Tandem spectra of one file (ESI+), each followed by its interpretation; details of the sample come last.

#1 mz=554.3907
Masse 104.1068 Int. 20 <C5H14NO+>
Masse 184.0733 Int. 100 <C5H15NO4P+>
Masse 201.8208 Int. 6
Masse 209.7664 Int. 6
Masse 255.2318 Int. 9 <C16H31O2+>
Masse 283.9908 Int. 9
Masse 284.0145 Int. 7
Masse 298.0136 Int. 12
Masse 436.1936 Int. 7
Masse 478.3276 Int. 9 <C24H49NO6P+ loss of C2H8N2O>
Masse 491.9777 Int. 8
Masse 496.3391 Int. 37 <C24H51NO7P+ loss of C2H6N2>
Masse 498.2281 Int. 26
-> Tentative composition C26H57N3O7P+. This scan alone may not settle the call. RT = 443 s

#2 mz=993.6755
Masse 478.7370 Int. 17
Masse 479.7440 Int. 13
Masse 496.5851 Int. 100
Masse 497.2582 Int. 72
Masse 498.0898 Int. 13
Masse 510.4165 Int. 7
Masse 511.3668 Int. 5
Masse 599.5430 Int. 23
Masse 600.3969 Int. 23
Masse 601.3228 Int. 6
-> The ion is C48H101N2O14P2+. What was isolated is the M+2 isotope of that ion. RT = 445 s

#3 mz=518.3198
Masse 104.1068 Int. 39 <C5H14NO+>
Masse 146.9818 Int. 11 <C2H5NaO4P+>
Masse 313.2739 Int. 8 <C19H37O3+>
Masse 459.2482 Int. 100 <C21H41NaO7P+ loss of C3H9N>
Masse 518.3220 Int. 5 <C24H50NNaO7P+ (precursor)>
-> Likely the lipid LPC 16:0 (C24H50NO7P, [M+Na]+). RT = 446 s

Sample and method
Sample origin: Homo sapiens
Extract: modified Folch chloroform/methanol
Material: plasma
Method: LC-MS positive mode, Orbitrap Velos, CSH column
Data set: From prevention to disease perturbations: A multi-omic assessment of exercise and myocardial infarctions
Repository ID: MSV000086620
